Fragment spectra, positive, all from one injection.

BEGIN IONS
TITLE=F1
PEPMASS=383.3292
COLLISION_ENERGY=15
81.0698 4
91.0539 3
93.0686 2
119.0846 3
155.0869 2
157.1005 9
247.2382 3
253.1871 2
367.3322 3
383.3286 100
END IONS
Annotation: Best ion formula, uncertain: C27H43O+. Retention time: 14.6 min.
Peak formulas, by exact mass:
- 383.3286 C27H43O+ (precursor)
- 247.2382 C18H31+ (loss of C9H12O)
- 157.1005 C12H13+
- 119.0846 C9H11+
- 93.0686 C7H9+
- 91.0539 C7H7+
- 81.0698 C6H9+

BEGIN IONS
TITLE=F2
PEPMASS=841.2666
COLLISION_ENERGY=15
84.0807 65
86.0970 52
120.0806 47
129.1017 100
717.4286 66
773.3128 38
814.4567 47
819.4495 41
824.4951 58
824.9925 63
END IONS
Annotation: Small ions: 86.0970 C5H12N+, 84.0807 C5H10N+. Possible markers: 86.0970 (leucine or isoleucine immonium), 84.0807 (lysine or pipecolate immonium). No confident formula. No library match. The spectrum may be mixed. Retention time: 14.6 min.

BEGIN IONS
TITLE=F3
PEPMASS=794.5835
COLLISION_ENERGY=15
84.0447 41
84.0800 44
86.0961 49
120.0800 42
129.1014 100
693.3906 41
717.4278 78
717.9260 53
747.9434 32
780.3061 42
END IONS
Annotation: Small ions: 86.0961 C5H12N+, 84.0800 C5H10N+, 84.0447 C4H6NO+. Possible markers: 86.0961 (leucine or isoleucine immonium), 84.0800 (lysine or pipecolate immonium), 84.0447 (glutamate or glutamine fragment). No confident formula. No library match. The spectrum may be mixed. Retention time: 14.6 min.

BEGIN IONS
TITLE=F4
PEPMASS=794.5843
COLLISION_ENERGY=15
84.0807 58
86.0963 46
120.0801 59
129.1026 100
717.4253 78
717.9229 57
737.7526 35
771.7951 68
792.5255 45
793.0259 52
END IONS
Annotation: Small ions: 86.0963 C5H12N+, 84.0807 C5H10N+. Possible markers: 86.0963 (leucine or isoleucine immonium), 84.0807 (lysine or pipecolate immonium). No confident formula. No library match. The spectrum may be mixed. Retention time: 14.7 min.

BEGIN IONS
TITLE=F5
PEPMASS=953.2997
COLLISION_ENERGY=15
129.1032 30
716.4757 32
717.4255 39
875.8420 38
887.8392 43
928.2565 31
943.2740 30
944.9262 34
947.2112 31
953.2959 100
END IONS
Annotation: Reads as multiply charged ion. This ion alone may not settle the call. The spectrum may be mixed. Retention time: 14.7 min.

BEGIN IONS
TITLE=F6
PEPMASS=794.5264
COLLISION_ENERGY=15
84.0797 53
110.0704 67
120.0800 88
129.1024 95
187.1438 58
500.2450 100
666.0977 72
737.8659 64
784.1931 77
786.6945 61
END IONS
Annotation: Reads as multiply charged ion. This ion alone may not settle the call. The spectrum may be mixed. Retention time: 14.7 min.

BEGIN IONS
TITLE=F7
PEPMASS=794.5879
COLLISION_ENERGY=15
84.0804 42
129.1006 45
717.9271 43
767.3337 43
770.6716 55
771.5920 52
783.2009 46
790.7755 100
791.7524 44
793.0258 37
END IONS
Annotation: Small ions: 84.0804 C5H10N+. Possible markers: 84.0804 (lysine or pipecolate immonium). No confident formula. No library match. The spectrum may be mixed. Retention time: 14.7 min.

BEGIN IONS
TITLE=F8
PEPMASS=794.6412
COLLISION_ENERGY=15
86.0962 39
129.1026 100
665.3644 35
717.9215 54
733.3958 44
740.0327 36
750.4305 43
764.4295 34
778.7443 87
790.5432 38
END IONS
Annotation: Small ions: 86.0962 C5H12N+. Possible markers: 86.0962 (leucine or isoleucine immonium). No confident formula. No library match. The spectrum may be mixed. Retention time: 14.8 min.

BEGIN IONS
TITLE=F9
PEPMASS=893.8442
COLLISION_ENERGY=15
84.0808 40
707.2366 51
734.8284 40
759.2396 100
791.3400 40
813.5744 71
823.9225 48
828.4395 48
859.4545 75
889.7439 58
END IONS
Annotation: Small ions: 84.0808 C5H10N+. Possible markers: 84.0808 (lysine or pipecolate immonium). No confident formula. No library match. The spectrum may be mixed. Retention time: 14.8 min.

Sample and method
Instrument: Waters SYNAPT G2-S
